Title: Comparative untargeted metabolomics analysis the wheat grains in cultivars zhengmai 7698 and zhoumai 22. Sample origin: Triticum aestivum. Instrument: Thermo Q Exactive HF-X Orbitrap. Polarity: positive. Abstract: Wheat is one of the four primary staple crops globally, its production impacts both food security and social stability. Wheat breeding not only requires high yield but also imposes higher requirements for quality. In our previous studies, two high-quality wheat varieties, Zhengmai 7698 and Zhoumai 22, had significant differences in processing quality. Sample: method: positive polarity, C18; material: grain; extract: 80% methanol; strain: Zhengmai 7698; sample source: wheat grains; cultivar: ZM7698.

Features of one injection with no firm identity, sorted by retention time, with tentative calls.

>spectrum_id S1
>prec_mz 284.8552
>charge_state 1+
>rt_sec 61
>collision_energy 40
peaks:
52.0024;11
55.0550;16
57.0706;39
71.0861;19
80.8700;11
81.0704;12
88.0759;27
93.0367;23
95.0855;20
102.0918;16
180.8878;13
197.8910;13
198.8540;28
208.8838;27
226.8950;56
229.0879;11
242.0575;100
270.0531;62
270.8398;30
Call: Fragments with one fitting formula: 81.0704 C6H9+, 71.0861 C5H11+, 57.0706 C4H9+, 55.0550 C4H7+. No formula scored well. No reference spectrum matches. The spectrum may be mixed.

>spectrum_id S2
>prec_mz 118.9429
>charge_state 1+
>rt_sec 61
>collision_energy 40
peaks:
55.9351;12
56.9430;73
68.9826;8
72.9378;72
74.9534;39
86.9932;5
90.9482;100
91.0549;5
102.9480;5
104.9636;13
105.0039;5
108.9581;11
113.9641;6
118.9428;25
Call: Reads as inorganic or metal-containing ion.

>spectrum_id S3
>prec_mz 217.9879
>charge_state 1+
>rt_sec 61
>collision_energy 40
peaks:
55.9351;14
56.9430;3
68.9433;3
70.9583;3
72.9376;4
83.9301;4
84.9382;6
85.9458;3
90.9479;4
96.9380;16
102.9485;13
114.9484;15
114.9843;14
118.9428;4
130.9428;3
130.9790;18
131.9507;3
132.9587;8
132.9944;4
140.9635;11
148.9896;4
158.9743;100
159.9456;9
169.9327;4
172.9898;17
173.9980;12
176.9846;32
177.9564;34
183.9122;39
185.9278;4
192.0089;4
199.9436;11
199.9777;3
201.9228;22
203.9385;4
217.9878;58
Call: Reads as inorganic or metal-containing ion.

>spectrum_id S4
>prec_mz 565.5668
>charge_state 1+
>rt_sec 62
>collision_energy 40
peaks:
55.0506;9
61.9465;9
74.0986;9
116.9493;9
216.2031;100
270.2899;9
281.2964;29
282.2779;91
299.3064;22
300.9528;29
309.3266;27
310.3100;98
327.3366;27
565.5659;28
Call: Ion C36H73N2O2+, likely [M+H]+ of C36H72N2O2; structure open.

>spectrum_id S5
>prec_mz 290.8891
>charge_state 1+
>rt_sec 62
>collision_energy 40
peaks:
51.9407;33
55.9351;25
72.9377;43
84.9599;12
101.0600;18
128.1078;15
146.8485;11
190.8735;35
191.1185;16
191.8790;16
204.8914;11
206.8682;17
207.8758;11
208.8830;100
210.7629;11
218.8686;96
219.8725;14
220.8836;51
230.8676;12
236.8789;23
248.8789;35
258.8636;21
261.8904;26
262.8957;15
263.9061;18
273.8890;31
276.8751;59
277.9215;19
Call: Reads as inorganic or metal-containing ion. The spectrum may be mixed.

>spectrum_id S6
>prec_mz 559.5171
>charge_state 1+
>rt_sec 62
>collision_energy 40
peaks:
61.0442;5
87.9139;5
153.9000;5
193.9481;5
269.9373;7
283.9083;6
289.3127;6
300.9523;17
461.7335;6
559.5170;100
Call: Composition C34H68N2NaO2+; not identified further. Another ion of the same compound would help confirm this.

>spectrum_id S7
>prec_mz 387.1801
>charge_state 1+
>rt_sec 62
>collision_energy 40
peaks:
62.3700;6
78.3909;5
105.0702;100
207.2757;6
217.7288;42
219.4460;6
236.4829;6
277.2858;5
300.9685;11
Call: Best ion formula, uncertain: C22H27O6+.
Annotated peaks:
  105.0702 C8H9+

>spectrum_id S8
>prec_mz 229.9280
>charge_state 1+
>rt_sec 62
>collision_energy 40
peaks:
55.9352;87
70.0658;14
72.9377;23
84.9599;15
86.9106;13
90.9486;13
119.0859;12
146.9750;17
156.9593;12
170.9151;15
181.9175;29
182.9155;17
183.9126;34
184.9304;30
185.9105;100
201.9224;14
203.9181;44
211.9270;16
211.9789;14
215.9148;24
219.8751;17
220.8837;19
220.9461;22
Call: Reads as inorganic or metal-containing ion. The spectrum may be mixed.

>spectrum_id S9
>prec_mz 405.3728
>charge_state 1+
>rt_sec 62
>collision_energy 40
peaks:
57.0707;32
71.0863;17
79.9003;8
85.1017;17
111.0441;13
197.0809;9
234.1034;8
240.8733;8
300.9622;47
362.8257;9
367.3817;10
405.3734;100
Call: Composition C27H49O2+; not identified further. This scan alone may not settle the call.

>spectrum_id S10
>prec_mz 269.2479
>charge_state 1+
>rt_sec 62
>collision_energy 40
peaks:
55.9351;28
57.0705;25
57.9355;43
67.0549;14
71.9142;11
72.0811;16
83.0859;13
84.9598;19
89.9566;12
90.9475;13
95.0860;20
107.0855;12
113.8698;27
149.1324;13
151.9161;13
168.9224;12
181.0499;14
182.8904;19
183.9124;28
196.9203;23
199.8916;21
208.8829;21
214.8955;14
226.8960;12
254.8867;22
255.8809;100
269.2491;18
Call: Fragments with one fitting formula: 95.0860 C7H11+, 83.0859 C6H11+, 67.0549 C5H7+, 57.0705 C4H9+. No formula scored well. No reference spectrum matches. The spectrum may be mixed.

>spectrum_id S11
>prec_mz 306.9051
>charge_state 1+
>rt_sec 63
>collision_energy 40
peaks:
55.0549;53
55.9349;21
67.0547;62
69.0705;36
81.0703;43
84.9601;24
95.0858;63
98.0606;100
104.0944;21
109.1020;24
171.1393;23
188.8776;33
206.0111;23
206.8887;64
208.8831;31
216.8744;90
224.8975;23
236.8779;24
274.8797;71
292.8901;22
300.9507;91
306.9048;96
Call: Losses from the precursor: CH4O to 274.8797. Fragments with one fitting formula: 98.0606 C5H8NO+, 95.0858 C7H11+, 81.0703 C6H9+, 69.0705 C5H9+, 67.0547 C5H7+, 55.0549 C4H7+. No formula scored well. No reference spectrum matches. The spectrum may be mixed.

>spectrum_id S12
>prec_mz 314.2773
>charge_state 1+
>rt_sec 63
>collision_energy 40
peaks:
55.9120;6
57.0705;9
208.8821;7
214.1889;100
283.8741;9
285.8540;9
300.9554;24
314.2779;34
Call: Best ion formula, uncertain: C19H37O3+. The selected precursor is its M+1 isotope peak.

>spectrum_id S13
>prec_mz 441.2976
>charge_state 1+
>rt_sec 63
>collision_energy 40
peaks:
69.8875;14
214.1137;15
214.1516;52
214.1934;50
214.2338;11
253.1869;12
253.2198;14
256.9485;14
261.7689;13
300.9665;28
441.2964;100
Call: Best ion formula, uncertain: C26H42NaO4+. Much of the strong signal is not assigned to this ion.

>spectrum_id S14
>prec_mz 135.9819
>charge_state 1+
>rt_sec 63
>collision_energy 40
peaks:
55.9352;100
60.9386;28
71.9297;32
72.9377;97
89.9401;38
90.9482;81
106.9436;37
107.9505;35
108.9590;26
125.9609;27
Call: Reads as inorganic or metal-containing ion. The spectrum may be mixed.

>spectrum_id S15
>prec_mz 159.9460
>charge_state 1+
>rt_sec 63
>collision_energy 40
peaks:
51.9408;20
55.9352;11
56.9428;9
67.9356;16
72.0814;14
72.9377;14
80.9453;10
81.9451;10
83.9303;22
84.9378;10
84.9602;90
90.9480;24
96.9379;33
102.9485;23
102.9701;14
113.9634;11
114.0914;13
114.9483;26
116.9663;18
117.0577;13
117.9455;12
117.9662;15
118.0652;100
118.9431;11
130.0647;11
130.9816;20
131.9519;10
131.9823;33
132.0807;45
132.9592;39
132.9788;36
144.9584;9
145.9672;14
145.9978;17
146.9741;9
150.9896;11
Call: Reads as inorganic or metal-containing ion. The spectrum may be mixed.
